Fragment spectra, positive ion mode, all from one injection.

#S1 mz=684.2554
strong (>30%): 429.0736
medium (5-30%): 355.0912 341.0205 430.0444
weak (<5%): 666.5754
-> Reads as siloxane background ion. This scan alone may not settle the call. Confidence 0.93. Eluted at 28.6 min.

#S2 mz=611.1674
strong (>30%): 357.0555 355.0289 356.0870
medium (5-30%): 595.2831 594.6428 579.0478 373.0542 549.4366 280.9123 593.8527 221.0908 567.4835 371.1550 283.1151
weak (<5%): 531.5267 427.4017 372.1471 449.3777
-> Reads as siloxane background ion. This scan alone may not settle the call. Confidence 0.93. Eluted at 28.6 min.

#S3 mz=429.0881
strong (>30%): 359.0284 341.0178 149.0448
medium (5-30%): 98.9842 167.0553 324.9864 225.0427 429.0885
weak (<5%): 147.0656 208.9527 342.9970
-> Reads as siloxane background ion. Confidence 0.95. Eluted at 28.6 min.

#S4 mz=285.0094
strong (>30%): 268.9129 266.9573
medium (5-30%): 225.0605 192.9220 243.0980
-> Reads as inorganic or metal-containing ion. This scan alone may not settle the call. Confidence 0.78. Eluted at 28.9 min.

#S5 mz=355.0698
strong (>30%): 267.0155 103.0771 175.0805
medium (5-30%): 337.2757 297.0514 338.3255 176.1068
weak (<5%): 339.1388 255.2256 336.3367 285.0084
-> Reads as siloxane background ion. This scan alone may not settle the call. Confidence 0.93. Eluted at 29.1 min.

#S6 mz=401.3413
strong (>30%): 401.3413 [C27H45O2+ precursor] 383.3310 [C27H43O+]
medium (5-30%): 365.3206 [C27H41+] 177.1273 [C12H17O+] 97.0649 [C6H9O+] 95.0856 [C7H11+] 175.1115 [C12H15O+] 159.1168 [C12H15+] 109.1012 [C8H13+]
weak (<5%): 229.1586 [C16H21O+] 123.1168 [C9H15+] 149.0961 [C10H13O+] 135.1168 [C10H15+] 253.1952 147.1168 [C11H15+] 271.2053 [C19H27O+] 163.1117 [C11H15O+] 207.2104 [C15H27+] 157.1012 [C12H13+] 145.1012 [C11H13+] 107.0857 [C8H11+] 149.1324 [C11H17+]
-> Tentatively 7-alpha-hydroxy-4-cholesten-3-one, CC(C)CCCC(C)C1CCC2C3C(O)CC4=CC(=O)CCC4(C)C3CCC12C or a related isomer (C27H44O2, [M+H]+). Likely class: Steroids and steroid derivatives. Confidence 0.62. Eluted at 29.2 min.
Possible structures for C27H44O2 [M+H]+ (probability): 7-alpha-hydroxy-4-cholesten-3-one, CC(C)CCCC(C)C1CCC2C3C(O)CC4=CC(=O)CCC4(C)C3CCC12C, p=0.34 | CC(C)CCCC(C)C1CC(O)C2C3CC=C4CC(=O)CCC4(C)C3CCC12C, p=0.14 | CC(C)CCCC(C)C1CCC2C3CCC4=CC(=O)CCC4(C)C3C(O)CC12C, p=0.06 | CC(C)CCCC(C)C1CCC2C3=CCC4(O)CC(=O)CCC4(C)C3CCC21C (in silico), p=0.03 | something else, p=0.43

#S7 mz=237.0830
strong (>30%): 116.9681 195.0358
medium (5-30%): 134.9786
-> Probably not a sample metabolite as such: calcium adduct ion, CaC8H21O3S+. Confidence 0.93. Eluted at 29.3 min.

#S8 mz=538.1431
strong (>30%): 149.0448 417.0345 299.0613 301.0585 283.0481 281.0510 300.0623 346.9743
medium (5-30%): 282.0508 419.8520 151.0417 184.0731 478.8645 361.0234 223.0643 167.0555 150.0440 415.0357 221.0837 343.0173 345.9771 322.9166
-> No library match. Formula: undetermined. Eluted at 29.3 min.

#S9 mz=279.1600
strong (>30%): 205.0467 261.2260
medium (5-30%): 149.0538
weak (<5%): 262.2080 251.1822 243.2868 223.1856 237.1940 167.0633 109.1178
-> Ion formula C16H23O4+; adduct and structure open. This scan alone may not settle the call. Much of the strong signal is not assigned to this ion. Eluted at 29.7 min.

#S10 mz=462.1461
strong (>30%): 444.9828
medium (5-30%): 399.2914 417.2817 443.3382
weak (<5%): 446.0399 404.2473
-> Reads as siloxane background ion. This scan alone may not settle the call. Confidence 0.93. Eluted at 29.9 min.

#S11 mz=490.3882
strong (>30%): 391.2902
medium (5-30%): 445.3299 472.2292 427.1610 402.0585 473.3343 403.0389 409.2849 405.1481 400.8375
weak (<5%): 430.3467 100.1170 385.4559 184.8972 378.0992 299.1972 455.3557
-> Tentative composition C30H52NO4+. Eluted at 30.0 min.

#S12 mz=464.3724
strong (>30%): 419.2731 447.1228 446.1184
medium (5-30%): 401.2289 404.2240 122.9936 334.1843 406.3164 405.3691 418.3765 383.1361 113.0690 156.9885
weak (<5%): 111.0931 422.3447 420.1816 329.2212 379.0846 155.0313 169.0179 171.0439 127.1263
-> Tentative composition C28H50NO4+. Much of the strong signal is not assigned to this ion. Eluted at 30.0 min.

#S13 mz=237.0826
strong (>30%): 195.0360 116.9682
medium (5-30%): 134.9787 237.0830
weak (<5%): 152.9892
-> Probably not a sample metabolite as such: calcium adduct ion, CaC8H21O3S+. Confidence 0.93. Eluted at 30.4 min.

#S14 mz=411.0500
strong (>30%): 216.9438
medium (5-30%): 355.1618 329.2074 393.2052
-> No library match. Candidate ion formulas, none certain: C19H16NaO7S+, score 0.14. Eluted at 30.4 min.

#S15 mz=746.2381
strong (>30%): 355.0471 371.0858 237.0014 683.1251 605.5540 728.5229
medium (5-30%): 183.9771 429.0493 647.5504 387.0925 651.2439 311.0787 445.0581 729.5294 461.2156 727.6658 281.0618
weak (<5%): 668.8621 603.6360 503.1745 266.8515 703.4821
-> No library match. Candidate ion formulas, none certain: C30H46NNaO17P+, score 0.09. Eluted at 30.5 min.

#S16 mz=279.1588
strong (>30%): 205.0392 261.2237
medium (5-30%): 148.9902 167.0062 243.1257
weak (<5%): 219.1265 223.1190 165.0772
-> Ion formula C16H23O4+; adduct and structure open. This scan alone may not settle the call. Much of the strong signal is not assigned to this ion. Eluted at 30.8 min.

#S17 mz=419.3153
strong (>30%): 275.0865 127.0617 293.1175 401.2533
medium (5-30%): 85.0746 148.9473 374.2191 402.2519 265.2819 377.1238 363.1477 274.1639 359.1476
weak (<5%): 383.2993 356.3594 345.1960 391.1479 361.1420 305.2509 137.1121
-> Tentative composition C26H43O4+. This scan alone may not settle the call. Much of the strong signal is not assigned to this ion. Eluted at 31.0 min.

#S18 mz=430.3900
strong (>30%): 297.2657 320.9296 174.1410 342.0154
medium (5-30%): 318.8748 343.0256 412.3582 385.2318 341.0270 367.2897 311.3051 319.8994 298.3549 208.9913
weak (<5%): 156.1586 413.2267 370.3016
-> Ion formula C25H52NO4+; adduct and structure open. This scan alone may not settle the call. Eluted at 31.1 min.

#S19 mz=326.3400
strong (>30%): 326.3416 [C21H44NO+ precursor]
weak (<5%): 256.2635 [C16H34NO+] 233.0359 214.2166 [C13H28NO+]
-> Tentative composition C21H44NO+. Confidence 0.72. Eluted at 31.1 min.

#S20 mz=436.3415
strong (>30%): 149.0232 [C8H5O3+] 100.1122 98.9841
medium (5-30%): 191.9731 308.9798 165.0882 274.7666 210.9619
weak (<5%): 357.7202 384.8179 104.1194 114.1113 114.1157
-> Tentative composition C26H46NO4+. Another ion of the same compound would help confirm this. Confidence 0.82. Eluted at 31.2 min.

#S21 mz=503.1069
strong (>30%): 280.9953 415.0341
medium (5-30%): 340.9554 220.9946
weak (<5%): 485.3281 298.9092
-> Reads as siloxane background ion. This scan alone may not settle the call. Confidence 0.93. Eluted at 31.3 min.

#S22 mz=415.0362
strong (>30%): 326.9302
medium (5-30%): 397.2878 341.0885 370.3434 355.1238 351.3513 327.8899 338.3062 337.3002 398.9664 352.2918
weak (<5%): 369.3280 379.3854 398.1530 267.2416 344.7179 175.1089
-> Reads as inorganic or metal-containing ion. This scan alone may not settle the call. Confidence 0.78. Eluted at 31.3 min.

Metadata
Organism or sample type: Mus musculus
Instrument: LTQ Orbitrap Velos
Preparation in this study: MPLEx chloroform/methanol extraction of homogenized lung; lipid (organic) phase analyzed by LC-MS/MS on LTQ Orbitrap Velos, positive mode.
Sample: time: 4 days; material: lung; method: lipidomics LC-MS/MS positive mode, LTQ Orbitrap Velos
Title: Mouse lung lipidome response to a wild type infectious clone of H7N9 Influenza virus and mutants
